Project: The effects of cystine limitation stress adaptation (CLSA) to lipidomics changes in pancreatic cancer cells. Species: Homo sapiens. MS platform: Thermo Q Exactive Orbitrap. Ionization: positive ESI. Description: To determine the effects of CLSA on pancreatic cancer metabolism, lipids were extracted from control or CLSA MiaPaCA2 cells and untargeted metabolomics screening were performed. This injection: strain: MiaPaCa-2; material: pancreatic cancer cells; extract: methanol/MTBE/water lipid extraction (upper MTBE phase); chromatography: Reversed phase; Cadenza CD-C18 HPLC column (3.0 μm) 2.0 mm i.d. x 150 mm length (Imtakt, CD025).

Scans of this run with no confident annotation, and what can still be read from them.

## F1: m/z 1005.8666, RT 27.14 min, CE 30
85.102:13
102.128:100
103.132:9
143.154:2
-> Best ion formula, uncertain: C65H114NO6+. The selected precursor is its M+1 isotope peak.

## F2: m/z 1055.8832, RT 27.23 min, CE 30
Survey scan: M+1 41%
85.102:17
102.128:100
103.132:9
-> Small ions: 102.128 C6H16N+, 85.102 C6H13+.

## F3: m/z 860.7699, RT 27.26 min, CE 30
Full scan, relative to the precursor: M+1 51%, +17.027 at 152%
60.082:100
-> Best ion formula, uncertain: C54H102NO6+.
